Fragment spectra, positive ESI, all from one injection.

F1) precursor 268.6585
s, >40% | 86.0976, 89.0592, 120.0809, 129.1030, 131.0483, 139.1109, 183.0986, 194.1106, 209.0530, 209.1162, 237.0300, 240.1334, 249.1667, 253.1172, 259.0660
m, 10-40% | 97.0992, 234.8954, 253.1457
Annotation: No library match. No confident formula. RT = 2.4 min

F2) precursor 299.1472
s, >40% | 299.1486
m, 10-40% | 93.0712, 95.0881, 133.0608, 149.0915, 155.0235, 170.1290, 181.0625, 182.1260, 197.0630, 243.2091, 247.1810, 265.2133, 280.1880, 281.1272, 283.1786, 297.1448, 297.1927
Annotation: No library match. No confident formula. Fragments with one fitting formula: 93.0712 C7H9+. RT = 3.8 min

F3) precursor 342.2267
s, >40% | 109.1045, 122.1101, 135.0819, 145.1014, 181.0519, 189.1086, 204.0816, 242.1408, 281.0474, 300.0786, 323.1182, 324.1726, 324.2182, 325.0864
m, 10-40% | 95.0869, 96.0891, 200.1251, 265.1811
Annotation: Ion formula probably C18H32NO5+. This spectrum alone may not be enough to confirm it. RT = 3.3 min

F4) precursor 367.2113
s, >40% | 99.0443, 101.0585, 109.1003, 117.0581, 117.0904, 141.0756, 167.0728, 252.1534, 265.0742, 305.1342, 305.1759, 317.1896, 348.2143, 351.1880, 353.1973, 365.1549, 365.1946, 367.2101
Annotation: Ion formula probably C20H31O6+. Some main peaks are unassigned, so the spectrum may be mixed. RT = 3.8 min

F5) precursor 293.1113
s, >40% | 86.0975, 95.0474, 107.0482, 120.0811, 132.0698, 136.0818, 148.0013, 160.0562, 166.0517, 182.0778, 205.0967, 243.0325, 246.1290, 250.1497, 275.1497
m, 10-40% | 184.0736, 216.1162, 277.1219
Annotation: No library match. No confident formula. Fragments with one fitting formula: 120.0811 C8H10N+, 86.0975 C5H12N+. RT = 1.9 min

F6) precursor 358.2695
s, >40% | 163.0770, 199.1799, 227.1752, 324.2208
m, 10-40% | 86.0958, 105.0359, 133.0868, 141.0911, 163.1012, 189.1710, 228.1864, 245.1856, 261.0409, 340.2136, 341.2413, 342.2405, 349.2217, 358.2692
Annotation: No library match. No confident formula. Precursor loses NH3 to 341.2413. Fragments with one fitting formula: 86.0958 C5H12N+. RT = 3.1 min

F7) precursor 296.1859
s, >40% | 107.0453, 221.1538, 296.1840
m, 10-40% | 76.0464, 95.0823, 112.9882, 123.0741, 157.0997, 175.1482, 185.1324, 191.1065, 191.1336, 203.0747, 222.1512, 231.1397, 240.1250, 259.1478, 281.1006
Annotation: Ion formula probably C16H26NO4+. Some main peaks are unassigned, so the spectrum may be mixed. RT = 3.8 min

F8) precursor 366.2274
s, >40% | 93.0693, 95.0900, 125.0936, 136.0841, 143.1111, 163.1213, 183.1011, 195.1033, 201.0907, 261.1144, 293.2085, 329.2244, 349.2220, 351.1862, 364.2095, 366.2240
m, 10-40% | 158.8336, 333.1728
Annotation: Ion formula probably C20H32NO5+. This spectrum alone may not be enough to confirm it. RT = 3.9 min

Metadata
Organism: Homo sapiens
Mass spectrometer: maXis
Time: week 8
Clinical group: healthy
Method: C18 positive ESI, maXis Q-TOF
Material: skin swab, Face
Treatment: personal products resumed
Data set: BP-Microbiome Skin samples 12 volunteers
